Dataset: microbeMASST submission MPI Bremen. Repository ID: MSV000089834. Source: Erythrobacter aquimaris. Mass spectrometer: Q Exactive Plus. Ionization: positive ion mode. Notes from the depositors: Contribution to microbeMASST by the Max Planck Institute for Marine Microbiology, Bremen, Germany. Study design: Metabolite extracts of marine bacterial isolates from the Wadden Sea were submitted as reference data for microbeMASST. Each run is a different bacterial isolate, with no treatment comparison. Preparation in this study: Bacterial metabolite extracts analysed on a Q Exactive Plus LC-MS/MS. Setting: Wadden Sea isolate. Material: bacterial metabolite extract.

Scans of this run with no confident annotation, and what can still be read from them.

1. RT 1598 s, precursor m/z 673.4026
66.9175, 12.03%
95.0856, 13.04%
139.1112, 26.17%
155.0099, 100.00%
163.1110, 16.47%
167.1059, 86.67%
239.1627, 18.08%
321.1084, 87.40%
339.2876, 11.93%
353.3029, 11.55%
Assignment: Low-mass fragments fit 95.0856 C7H11+. Ranked ion formulas (unconfirmed): C35H62O10P+ 0.28. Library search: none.

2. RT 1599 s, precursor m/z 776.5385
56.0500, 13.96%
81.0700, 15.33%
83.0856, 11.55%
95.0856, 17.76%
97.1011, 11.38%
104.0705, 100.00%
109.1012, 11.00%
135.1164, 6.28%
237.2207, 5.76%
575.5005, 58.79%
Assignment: Low-mass fragments fit 135.1164 C10H15+, 109.1012 C8H13+, 104.0705 C4H10NO2+, 97.1011 C7H13+, 95.0856 C7H11+, 83.0856 C6H11+, 81.0700 C6H9+, 56.0500 C3H6N+. Formula: undetermined. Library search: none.

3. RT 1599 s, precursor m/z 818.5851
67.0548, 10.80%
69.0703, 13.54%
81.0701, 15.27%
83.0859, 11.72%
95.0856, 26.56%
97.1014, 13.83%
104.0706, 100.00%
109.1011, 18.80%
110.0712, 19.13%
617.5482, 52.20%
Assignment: Low-mass fragments fit 110.0712 C5H8N3+, 109.1011 C8H13+, 104.0706 C4H10NO2+, 97.1014 C7H13+, 95.0856 C7H11+, 83.0859 C6H11+, 81.0701 C6H9+, 69.0703 C5H9+, 67.0548 C5H7+. Often a marker: 110.0712 (histidine immonium); isomers are possible. Formula: undetermined. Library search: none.

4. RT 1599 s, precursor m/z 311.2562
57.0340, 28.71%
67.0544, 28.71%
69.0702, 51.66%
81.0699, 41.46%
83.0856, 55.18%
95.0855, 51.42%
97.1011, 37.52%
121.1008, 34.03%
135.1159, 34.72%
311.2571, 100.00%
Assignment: Tentatively the lipid MG 16:1 (C19H36O4, [M+H-H2O]+). Estimated probability 0.53.
Peaks:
  311.2571 C19H35O3+ precursor
  135.1159 C10H15+ (C9H20O3 lost)
  121.1008 C9H13+ (C10H22O3 lost)
  97.1011 C7H13+
  95.0855 C7H11+
  83.0856 C6H11+
  81.0699 C6H9+
  69.0702 C5H9+
  67.0544 C5H7+
  57.0340 C3H5O+

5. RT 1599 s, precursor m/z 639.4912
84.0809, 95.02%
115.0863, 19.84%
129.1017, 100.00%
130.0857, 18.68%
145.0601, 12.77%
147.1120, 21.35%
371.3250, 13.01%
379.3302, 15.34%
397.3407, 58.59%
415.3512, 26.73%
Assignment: Ion C36H67N2O7+, likely [M+H]+ of C36H66N2O7; structure open. Class: Carboxylic acids and derivatives. Estimated probability 0.88.
Peaks:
  415.3512 C23H47N2O4+
  397.3407 C23H45N2O3+
  379.3302 C23H43N2O2+
  371.3250 C21H43N2O3+
  147.1120 C6H15N2O2+
  145.0601 C5H9N2O3+
  130.0857 C6H12NO2+
  129.1017 C6H13N2O+
  115.0863 C5H11N2O+
  84.0809 C5H10N+

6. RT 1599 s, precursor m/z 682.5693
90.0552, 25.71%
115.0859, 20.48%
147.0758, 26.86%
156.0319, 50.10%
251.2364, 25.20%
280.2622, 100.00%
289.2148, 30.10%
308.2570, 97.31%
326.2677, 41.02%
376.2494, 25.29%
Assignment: Low-mass fragments fit 147.0758 C5H11N2O3+, 115.0859 C5H11N2O+, 90.0552 C3H8NO2+. Formula: undetermined. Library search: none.

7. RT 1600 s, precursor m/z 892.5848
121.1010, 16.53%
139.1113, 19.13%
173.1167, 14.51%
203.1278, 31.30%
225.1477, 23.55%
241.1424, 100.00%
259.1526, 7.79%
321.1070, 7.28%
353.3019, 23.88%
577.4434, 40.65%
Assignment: Low-mass fragments fit 139.1113 C9H15O+, 121.1010 C9H13+. Formula: undetermined. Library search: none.

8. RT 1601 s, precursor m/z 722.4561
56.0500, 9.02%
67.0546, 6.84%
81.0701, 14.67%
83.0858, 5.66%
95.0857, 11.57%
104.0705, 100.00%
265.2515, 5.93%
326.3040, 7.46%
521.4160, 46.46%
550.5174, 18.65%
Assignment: Low-mass fragments fit 104.0705 C4H10NO2+, 95.0857 C7H11+, 83.0858 C6H11+, 81.0701 C6H9+, 67.0546 C5H7+, 56.0500 C3H6N+. Ranked ion formulas (unconfirmed): C36H69NO11P+ 0.40. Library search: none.
